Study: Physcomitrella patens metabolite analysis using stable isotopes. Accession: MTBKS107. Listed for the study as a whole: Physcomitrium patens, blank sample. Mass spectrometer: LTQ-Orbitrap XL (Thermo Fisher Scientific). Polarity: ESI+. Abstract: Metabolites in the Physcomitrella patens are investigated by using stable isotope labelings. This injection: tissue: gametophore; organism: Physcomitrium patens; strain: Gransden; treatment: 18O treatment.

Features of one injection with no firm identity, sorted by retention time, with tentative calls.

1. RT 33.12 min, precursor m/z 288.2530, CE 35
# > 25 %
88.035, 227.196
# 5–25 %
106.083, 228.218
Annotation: Tentative composition C16H34NO3+. Some main peaks are unassigned, so the spectrum may be mixed.

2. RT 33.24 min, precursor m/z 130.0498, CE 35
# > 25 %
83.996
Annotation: Ion formula C5H8NO3+; adduct and structure open. A better scan would help confirm this. Some main peaks are unassigned, so the spectrum may be mixed.

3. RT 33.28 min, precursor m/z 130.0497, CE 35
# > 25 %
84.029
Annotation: Ion formula C5H8NO3+; adduct and structure open. A better scan would help confirm this. Some main peaks are unassigned, so the spectrum may be mixed.

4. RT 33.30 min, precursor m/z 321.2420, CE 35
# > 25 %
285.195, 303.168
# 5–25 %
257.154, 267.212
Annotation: Tentative composition C20H33O3+. A better scan would help confirm this. Some main peaks are unassigned, so the spectrum may be mixed.

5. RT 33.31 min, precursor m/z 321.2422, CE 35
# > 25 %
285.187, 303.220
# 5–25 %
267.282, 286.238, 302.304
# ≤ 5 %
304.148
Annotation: Tentative composition C20H33O3+. A better scan would help confirm this. Some main peaks are unassigned, so the spectrum may be mixed.

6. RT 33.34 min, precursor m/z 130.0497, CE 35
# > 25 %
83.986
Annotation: Ion formula C5H8NO3+; adduct and structure open. A better scan would help confirm this. Some main peaks are unassigned, so the spectrum may be mixed.

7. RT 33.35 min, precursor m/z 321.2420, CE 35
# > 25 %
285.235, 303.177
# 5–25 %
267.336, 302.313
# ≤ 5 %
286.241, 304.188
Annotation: Tentative composition C20H33O3+. A better scan would help confirm this. Some main peaks are unassigned, so the spectrum may be mixed.

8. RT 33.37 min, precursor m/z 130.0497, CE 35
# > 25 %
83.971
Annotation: Ion formula C5H8NO3+; adduct and structure open. A better scan would help confirm this. Some main peaks are unassigned, so the spectrum may be mixed.
